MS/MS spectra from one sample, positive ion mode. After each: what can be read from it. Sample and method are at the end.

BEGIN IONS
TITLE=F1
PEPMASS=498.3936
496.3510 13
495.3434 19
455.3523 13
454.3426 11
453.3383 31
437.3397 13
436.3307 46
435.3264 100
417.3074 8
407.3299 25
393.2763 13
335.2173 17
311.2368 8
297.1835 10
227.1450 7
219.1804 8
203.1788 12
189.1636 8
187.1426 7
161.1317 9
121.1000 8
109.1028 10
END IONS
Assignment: Ion formula probably C32H52NO3+. This scan alone may not settle the call. (p = 0.88). It comes off at 461 s.
Fragment ions: m/z 161.1317 C12H17+ | m/z 189.1636 C14H21+ | m/z 203.1788 C15H23+ | m/z 297.1835 C20H25O2+ | m/z 311.2368 C22H31O+ | m/z 407.3299 C29H43O+ (loss of C3H9NO2) | m/z 435.3264 C30H43O2+ (loss of C2H9NO) | m/z 437.3397 C30H45O2+ (loss of C2H7NO) | m/z 453.3383 C30H45O3+ (loss of C2H7N) | m/z 455.3523 C30H47O3+ (loss of C2H5N)

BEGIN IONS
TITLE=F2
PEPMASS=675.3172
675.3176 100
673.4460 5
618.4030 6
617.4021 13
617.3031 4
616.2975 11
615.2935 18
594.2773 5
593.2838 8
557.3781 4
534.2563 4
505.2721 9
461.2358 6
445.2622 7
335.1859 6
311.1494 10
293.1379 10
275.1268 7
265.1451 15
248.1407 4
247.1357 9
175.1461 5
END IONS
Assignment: Ion formula probably C40H43N4O6+. This scan alone may not settle the call. (p = 0.70). It comes off at 489 s.
Fragment ions: m/z 247.1357 C18H17N+• | m/z 265.1451 C16H17N4+ | m/z 275.1268 C16H19O4+ | m/z 445.2622 C32H33N2+ | m/z 461.2358 C32H31NO2+• | m/z 505.2721 C35H37O3+ | m/z 534.2563 C37H32N3O+ | m/z 594.2773 C39H36N3O3+ (loss of CH7NO3) | m/z 615.2935 C38H39N4O4+ (loss of C2H4O2) | m/z 675.3176 C40H43N4O6+ (precursor)

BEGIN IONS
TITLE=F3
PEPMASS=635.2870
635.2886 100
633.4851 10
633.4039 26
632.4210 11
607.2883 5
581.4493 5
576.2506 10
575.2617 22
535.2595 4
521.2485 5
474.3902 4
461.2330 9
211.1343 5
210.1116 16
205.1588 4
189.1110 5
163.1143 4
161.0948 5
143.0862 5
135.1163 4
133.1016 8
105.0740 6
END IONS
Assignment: Ion formula probably C37H39N4O6+. This scan alone may not settle the call. (p = 0.69). It comes off at 475 s.
Fragment ions: m/z 133.1016 C10H13+ | m/z 135.1163 C10H15+ | m/z 143.0862 C11H11+ | m/z 161.0948 C9H11N3+• | m/z 205.1588 C14H21O+ | m/z 210.1116 C11H16NO3+ | m/z 211.1343 C15H17N+• | m/z 521.2485 C36H31N3O+• | m/z 535.2595 C34H35N2O4+ | m/z 576.2506 C35H34N3O5+ (loss of C2H5NO) | m/z 607.2883 C36H39N4O5+ (loss of CO) | m/z 635.2886 C37H39N4O6+ (precursor)

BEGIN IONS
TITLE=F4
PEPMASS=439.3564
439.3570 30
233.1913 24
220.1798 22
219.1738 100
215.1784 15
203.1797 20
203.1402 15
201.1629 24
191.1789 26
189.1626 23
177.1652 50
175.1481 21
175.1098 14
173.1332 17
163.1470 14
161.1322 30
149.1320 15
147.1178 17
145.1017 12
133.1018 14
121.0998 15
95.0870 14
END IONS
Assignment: Ion C30H47O2+, likely [M+H]+ of C30H46O2; structure open. Likely class: Prenol lipids. (p = 0.72). It comes off at 473 s.
Fragment ions: m/z 133.1018 C10H13+ | m/z 145.1017 C11H13+ | m/z 149.1320 C11H17+ | m/z 161.1322 C12H17+ | m/z 163.1470 C12H19+ | m/z 173.1332 C13H17+ | m/z 175.1481 C13H19+ | m/z 191.1789 C14H23+ | m/z 201.1629 C15H21+ | m/z 203.1797 C15H23+ | m/z 215.1784 C16H23+ | m/z 219.1738 C15H23O+ | m/z 439.3570 C30H47O2+ (precursor)

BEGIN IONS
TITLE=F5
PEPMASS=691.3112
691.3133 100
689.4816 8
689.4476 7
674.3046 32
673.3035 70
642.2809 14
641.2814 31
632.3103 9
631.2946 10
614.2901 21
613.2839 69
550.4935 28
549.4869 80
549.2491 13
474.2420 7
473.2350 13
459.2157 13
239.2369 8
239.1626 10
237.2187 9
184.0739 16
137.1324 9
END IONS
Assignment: Ion formula probably C40H43N4O7+. This scan alone may not settle the call. It comes off at 479 s.

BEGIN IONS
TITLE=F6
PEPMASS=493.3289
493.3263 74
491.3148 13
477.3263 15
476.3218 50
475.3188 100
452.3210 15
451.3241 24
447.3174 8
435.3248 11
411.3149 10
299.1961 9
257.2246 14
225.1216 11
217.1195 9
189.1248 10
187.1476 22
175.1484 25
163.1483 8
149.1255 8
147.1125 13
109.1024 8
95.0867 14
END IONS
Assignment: Ion formula probably C30H46NaO4+. (p = 0.82). It comes off at 461 s.
Fragment ions: m/z 163.1483 C12H19+ | m/z 175.1484 C13H19+ | m/z 187.1476 C14H19+ | m/z 189.1248 C11H18NaO+ | m/z 217.1195 C12H18NaO2+ | m/z 475.3188 C30H44NaO3+ (loss of H2O) | m/z 493.3263 C30H46NaO4+ (precursor)

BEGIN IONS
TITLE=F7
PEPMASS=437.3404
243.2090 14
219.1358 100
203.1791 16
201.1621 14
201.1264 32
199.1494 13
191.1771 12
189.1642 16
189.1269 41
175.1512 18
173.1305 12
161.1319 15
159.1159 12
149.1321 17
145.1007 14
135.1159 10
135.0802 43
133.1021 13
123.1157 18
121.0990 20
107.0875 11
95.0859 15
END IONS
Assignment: Ion formula probably C30H45O2+. (p = 0.79). It comes off at 470 s.
Fragment ions: m/z 95.0859 C7H11+ | m/z 123.1157 C9H15+ | m/z 135.0802 C9H11O+ | m/z 135.1159 C10H15+ | m/z 145.1007 C11H13+ | m/z 149.1321 C11H17+ | m/z 159.1159 C12H15+ | m/z 161.1319 C12H17+ | m/z 189.1269 C13H17O+ | m/z 189.1642 C14H21+ | m/z 201.1264 C14H17O+ | m/z 203.1791 C15H23+

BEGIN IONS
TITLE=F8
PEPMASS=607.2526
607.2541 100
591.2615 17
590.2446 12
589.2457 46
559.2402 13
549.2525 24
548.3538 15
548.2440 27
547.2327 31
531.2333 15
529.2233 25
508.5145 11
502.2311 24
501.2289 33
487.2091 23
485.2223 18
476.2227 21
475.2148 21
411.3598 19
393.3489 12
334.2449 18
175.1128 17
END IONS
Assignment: Ion formula probably C35H35N4O6+. It comes off at 453 s.

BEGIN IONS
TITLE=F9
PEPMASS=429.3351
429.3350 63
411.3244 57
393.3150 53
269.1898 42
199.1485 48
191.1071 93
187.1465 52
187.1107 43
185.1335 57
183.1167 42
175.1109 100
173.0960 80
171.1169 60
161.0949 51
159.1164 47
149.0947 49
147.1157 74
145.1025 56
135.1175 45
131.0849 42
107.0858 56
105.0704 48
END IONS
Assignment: Ion C28H45O3+, likely [M+H]+ of C28H44O3; structure open. Likely class: Steroids and steroid derivatives. (p = 0.74). It comes off at 472 s.
Fragment ions: m/z 105.0704 C8H9+ | m/z 107.0858 C8H11+ | m/z 131.0849 C10H11+ | m/z 135.1175 C10H15+ | m/z 159.1164 C12H15+ | m/z 171.1169 C13H15+ | m/z 173.0960 C12H13O+ | m/z 175.1109 C12H15O+ | m/z 183.1167 C14H15+ | m/z 187.1107 C13H15O+ | m/z 191.1071 C12H15O2+ | m/z 199.1485 C15H19+ | m/z 269.1898 C19H25O+ | m/z 393.3150 C28H41O+ (loss of 2 H2O) | m/z 411.3244 C28H43O2+ (loss of H2O) | m/z 429.3350 C28H45O3+ (precursor)
Candidates for C28H44O3 [M+H]+, with the chance of each: Ergosterol peroxide, CC(C)C(C)C=CC(C)C1CCC2C1(C)CCC1C23C=CC2(CC(O)CCC12C)OO3 29% | CC(C)CC=CC(C)C1CCC2C1(C)CCC1C23C=CC2(CC(C)(O)CCC12C)OO3 9% | CC(C)C(C)C=CC(C)C1CCC2(C)C1CCC1C3(C)CCC(O)CC34C=CC12OO4 4% | other 58%

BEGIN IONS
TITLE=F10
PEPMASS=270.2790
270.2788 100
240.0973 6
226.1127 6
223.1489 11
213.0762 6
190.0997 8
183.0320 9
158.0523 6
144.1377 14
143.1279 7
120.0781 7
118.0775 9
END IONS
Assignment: Ion formula probably C17H36NO+. It comes off at 449 s.

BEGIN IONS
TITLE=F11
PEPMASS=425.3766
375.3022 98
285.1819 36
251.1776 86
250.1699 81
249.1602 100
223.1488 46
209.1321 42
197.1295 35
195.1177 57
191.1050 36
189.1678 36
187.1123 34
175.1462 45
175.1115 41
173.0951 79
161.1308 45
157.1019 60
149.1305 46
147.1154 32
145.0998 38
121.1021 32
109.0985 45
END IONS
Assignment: Ion formula C30H49O+; adduct and structure open. This scan alone may not settle the call. Some main peaks are unassigned, so the spectrum may be mixed. It comes off at 476 s.

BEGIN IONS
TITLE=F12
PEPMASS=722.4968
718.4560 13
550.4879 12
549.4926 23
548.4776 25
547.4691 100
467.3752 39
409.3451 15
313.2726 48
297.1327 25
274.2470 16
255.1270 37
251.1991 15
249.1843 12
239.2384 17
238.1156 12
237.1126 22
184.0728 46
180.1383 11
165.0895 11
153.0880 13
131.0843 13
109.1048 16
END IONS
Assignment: Tentatively the lipid PS 31:0 (C37H72NO10P, [M+H]+). (p = 0.65). It comes off at 483 s.
Fragment ions: m/z 180.1383 C11H18NO+ | m/z 184.0728 C5H15NO4P+ | m/z 237.1126 C13H17O4+ | m/z 249.1843 C16H25O2+ | m/z 251.1991 C16H27O2+ | m/z 297.1327 C15H21O6+ | m/z 313.2726 C19H37O3+ | m/z 409.3451 C22H50O4P+ | m/z 467.3752 C28H51O5+ | m/z 547.4691 C35H63O4+ | m/z 548.4776 C31H67NO4P+

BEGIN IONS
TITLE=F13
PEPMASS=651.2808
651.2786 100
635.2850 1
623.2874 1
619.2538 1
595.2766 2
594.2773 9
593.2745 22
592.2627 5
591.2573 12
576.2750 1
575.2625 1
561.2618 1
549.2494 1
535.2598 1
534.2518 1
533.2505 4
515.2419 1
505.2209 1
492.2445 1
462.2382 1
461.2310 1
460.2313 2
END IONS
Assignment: Ion formula probably C37H39N4O7+. This scan alone may not settle the call. (p = 0.76). It comes off at 454 s.
Fragment ions: m/z 492.2445 C35H30N3+ | m/z 591.2573 C35H35N4O5+ (loss of C2H4O2) | m/z 593.2745 C35H37N4O5+ (loss of C2H2O2) | m/z 651.2786 C37H39N4O7+ (precursor)

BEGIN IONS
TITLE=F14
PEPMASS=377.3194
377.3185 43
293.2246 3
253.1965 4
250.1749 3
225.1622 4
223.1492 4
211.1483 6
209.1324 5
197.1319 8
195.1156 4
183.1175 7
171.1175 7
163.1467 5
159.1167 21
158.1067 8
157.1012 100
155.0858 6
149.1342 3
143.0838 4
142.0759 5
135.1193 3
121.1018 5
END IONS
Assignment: Ion formula probably C28H41+. (p = 0.75). It comes off at 472 s.
Fragment ions: m/z 121.1018 C9H13+ | m/z 155.0858 C12H11+ | m/z 157.1012 C12H13+ | m/z 159.1167 C12H15+ | m/z 171.1175 C13H15+ | m/z 183.1175 C14H15+ | m/z 197.1319 C15H17+ | m/z 209.1324 C16H17+ | m/z 211.1483 C16H19+ | m/z 377.3185 C28H41+ (precursor)

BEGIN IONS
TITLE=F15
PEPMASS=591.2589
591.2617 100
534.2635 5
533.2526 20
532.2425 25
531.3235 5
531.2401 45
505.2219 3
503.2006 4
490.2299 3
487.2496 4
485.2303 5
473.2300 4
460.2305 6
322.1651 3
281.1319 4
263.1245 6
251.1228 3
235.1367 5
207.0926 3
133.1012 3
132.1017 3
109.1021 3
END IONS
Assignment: Ion formula probably C35H35N4O5+. This scan alone may not settle the call. (p = 0.78). It comes off at 466 s.
Fragment ions: m/z 132.1017 C6H14NO2+ | m/z 133.1012 C10H13+ | m/z 281.1319 C22H17+ | m/z 322.1651 C17H24NO5+ | m/z 505.2219 C31H29N4O3+ (loss of C4H6O2) | m/z 531.2401 C33H31N4O3+ (loss of C2H4O2) | m/z 533.2526 C33H33N4O3+ (loss of C2H2O2) | m/z 534.2635 C33H34N4O3+• | m/z 591.2617 C35H35N4O5+ (precursor)

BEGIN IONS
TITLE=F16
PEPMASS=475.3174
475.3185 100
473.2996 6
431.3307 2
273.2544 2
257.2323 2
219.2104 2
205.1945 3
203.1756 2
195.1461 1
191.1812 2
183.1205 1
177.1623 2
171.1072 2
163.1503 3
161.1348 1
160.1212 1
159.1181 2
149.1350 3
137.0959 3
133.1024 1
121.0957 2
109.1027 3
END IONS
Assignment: Ion formula C30H44NaO3+; adduct and structure open. This ion alone may not settle the call. It comes off at 461 s.

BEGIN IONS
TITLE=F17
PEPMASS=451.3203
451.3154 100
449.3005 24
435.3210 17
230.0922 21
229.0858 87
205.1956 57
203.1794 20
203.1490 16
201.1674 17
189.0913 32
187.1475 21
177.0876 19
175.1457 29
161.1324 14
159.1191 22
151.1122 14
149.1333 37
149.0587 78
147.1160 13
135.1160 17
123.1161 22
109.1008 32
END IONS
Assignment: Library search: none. Formula: undetermined. Fragments with one fitting formula: 161.1324 C12H17+, 151.1122 C10H15O+, 147.1160 C11H15+, 135.1160 C10H15+, 123.1161 C9H15+, 109.1008 C8H13+. It comes off at 457 s.

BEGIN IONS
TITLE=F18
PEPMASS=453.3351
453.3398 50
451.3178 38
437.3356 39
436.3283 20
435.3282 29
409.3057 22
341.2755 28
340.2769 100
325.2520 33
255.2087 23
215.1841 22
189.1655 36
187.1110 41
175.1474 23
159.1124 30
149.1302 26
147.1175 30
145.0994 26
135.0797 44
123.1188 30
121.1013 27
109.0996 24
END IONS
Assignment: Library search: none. Formula: undetermined. Fragments with one fitting formula: 147.1175 C11H15+, 121.1013 C9H13+. It comes off at 452 s.

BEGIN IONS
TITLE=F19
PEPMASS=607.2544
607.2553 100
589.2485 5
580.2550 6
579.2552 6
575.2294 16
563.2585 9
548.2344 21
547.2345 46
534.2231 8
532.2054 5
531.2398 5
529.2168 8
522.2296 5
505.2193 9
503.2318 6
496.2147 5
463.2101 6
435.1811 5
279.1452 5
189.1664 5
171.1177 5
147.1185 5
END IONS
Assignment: Ion formula probably C35H35N4O6+. (p = 0.83). It comes off at 480 s.
Fragment ions: m/z 171.1177 C13H15+ | m/z 279.1452 C13H19N4O3+ | m/z 496.2147 C34H28N2O2+• | m/z 503.2318 C33H31N2O3+ | m/z 505.2193 C28H31N3O6+• | m/z 522.2296 C33H32NO5+ (loss of C2H3N3O) | m/z 531.2398 C33H31N4O3+ (loss of C2H4O3) | m/z 534.2231 C32H30N4O4+• | m/z 547.2345 C33H31N4O4+ (loss of C2H4O2) | m/z 575.2294 C34H31N4O5+ (loss of CH4O) | m/z 607.2553 C35H35N4O6+ (precursor)

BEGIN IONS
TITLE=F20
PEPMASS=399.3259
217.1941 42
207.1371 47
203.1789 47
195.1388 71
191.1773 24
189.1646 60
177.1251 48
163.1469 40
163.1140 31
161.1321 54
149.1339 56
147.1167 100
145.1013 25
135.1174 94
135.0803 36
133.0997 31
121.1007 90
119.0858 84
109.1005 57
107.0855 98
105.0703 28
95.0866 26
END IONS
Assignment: Ion formula probably C27H43O2+. (p = 0.82). It comes off at 465 s.
Fragment ions: m/z 105.0703 C8H9+ | m/z 107.0855 C8H11+ | m/z 109.1005 C8H13+ | m/z 119.0858 C9H11+ | m/z 121.1007 C9H13+ | m/z 135.0803 C9H11O+ | m/z 135.1174 C10H15+ | m/z 145.1013 C11H13+ | m/z 147.1167 C11H15+ | m/z 161.1321 C12H17+ | m/z 189.1646 C14H21+ | m/z 195.1388 C12H19O2+ | m/z 203.1789 C15H23+ | m/z 207.1371 C13H19O2+ | m/z 217.1941 C16H25+

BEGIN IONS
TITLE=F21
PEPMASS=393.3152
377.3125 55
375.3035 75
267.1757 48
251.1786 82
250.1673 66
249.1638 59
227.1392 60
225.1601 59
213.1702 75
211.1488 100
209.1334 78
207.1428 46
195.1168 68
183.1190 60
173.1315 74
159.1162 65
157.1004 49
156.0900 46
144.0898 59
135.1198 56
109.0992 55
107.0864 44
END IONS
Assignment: Ion formula probably C28H41O+. It comes off at 450 s.

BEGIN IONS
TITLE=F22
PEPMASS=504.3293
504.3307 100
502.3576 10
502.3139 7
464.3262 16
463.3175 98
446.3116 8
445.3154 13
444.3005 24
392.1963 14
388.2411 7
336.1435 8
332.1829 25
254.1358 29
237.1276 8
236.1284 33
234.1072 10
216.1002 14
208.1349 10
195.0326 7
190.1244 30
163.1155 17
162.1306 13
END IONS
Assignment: Ion formula C27H47NNaO6+; adduct and structure open. This scan alone may not settle the call. It comes off at 457 s.

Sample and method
Sample origin: Atta texana
Acquired on: maXis
Extract: dichloromethane-methanol (2:1)
Method: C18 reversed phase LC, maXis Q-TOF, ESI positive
Setting: trash location TB
Material: ant trash material
Data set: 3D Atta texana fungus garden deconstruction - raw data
